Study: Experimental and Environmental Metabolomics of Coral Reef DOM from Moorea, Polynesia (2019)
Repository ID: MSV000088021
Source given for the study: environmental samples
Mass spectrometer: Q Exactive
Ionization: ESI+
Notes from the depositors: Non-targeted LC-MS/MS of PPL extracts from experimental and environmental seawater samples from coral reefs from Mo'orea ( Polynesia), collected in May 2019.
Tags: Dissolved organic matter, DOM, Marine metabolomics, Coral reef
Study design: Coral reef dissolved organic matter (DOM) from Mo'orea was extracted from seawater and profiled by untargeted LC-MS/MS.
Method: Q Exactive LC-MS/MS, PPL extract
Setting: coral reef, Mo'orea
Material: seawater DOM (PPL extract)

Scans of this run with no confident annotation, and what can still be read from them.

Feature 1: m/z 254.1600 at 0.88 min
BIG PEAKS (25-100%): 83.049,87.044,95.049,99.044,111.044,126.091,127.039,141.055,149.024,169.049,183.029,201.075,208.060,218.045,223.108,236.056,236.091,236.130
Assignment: The ion is C10H24NO6+. A better scan would help confirm this.

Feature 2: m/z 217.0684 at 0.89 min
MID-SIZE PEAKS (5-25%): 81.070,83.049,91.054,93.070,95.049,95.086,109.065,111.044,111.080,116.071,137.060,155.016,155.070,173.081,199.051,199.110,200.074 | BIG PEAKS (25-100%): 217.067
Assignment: Likely formula C7H14O6 ([M+Na]+, ion C7H14NaO6+). A better scan would help confirm this. Confidence 0.74.

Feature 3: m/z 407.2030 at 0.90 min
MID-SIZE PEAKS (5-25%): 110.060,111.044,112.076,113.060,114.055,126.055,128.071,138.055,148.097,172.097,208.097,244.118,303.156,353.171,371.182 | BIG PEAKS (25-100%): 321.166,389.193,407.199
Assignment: Neutral losses: H2O to 389.193, 2 H2O to 371.182. By mass alone: 172.097 C8H14NO3+, 148.097 C6H14NO3+, 138.055 C7H8NO2+, 128.071 C6H10NO2+, 126.055 C6H8NO2+, 114.055 C5H8NO2+, 113.060 C6H9O2+, 110.060 C6H8NO+. Tentative formulas, best first: C17H31N2O9+ 0.68. If right, neutral C17H30N2O9, [M+H]+.
